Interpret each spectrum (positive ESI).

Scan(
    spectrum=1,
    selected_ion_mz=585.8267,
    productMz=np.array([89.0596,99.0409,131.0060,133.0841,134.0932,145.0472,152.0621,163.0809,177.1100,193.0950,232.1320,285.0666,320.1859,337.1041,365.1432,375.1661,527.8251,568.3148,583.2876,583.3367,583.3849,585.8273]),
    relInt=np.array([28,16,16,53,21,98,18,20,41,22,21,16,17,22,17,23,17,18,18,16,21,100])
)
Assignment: Small ions: 89.0596 C4H9O2+. RT = 3.5 min

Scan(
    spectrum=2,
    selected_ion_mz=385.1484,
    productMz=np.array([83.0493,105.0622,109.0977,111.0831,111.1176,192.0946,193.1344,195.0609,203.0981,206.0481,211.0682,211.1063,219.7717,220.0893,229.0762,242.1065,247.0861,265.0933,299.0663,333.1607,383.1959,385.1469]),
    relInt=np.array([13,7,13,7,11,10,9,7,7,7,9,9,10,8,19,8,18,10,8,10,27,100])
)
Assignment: Small ions: 111.1176 C8H15+, 83.0493 C5H7O+. RT = 3.4 min

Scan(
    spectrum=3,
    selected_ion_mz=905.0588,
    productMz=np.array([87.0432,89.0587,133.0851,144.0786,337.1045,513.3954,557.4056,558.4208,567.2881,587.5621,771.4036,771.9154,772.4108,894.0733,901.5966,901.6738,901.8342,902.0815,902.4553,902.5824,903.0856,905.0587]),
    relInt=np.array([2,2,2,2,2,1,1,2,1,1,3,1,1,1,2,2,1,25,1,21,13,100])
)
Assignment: Small ions: 89.0587 C4H9O2+, 87.0432 C4H7O2+. RT = 8.9 min

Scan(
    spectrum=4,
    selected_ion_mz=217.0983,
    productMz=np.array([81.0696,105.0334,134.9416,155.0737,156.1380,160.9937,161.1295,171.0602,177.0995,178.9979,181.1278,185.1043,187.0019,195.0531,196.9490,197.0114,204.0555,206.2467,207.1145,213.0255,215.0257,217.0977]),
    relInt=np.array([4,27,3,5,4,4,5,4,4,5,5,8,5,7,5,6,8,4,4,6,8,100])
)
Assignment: Ion formula probably C12H13N2O2+. This scan alone may not settle the call. RT = 4.3 min

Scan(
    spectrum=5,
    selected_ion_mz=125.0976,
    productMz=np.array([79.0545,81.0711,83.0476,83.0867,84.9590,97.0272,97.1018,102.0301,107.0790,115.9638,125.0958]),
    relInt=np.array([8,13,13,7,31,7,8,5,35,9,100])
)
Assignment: Mass differences fit CO to 97.1018, C2H2O to 83.0867, C2H6O to 79.0545. Small ions: 97.1018 C7H13+, 79.0545 C6H7+. RT = 2.3 min

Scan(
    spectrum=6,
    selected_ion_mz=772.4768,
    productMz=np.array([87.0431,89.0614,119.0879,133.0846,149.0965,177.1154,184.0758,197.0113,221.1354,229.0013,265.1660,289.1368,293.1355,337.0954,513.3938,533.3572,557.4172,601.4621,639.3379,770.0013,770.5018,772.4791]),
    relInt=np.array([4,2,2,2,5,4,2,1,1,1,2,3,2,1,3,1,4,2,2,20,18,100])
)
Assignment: Small ions: 149.0965 C10H13O+, 87.0431 C4H7O2+. RT = 9.0 min

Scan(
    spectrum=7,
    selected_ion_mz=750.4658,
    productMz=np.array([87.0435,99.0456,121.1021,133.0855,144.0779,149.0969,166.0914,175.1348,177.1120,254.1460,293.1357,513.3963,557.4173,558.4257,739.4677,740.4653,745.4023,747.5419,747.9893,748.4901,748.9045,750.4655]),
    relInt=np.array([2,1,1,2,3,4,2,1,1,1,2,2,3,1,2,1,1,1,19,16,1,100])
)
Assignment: Small ions: 87.0435 C4H7O2+. RT = 9.0 min

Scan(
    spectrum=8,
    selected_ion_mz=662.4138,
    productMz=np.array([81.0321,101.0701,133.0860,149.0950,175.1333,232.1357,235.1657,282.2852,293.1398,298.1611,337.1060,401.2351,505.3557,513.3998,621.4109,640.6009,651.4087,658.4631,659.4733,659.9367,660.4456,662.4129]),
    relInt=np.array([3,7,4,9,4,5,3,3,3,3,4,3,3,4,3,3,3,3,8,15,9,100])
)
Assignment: Small ions: 133.0860 C6H13O3+, 101.0701 C4H9N2O+. RT = 9.1 min

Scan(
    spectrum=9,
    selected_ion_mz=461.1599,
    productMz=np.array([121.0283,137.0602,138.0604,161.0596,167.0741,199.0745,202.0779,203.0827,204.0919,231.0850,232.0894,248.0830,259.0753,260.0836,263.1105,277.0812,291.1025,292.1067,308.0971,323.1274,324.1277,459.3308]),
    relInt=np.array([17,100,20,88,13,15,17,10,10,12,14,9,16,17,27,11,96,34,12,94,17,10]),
    label=["C7H5O2+","C8H9O2+","","C10H9O2+","","C13H11O2+","C16H10+•","","","C10H15O6+","","","C18H11O2+","C18H12O2+•","","","C19H15O3+ (C8H10O4 lost)","","","C20H19O4+ (C7H6O3 lost)","",""]
)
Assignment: Likely formula C27H24O7 ([M+H]+, ion C27H25O7+). RT = 5.1 min

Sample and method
Sample origin: Homo sapiens
Acquired on: maXis
Preparation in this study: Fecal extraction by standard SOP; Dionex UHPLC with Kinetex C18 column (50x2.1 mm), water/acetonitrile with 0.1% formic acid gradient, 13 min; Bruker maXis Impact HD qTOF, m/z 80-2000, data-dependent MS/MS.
Material: feces
Dataset: Danone fermentation study
Tags: fecal, fermentation, fermented foods
Repository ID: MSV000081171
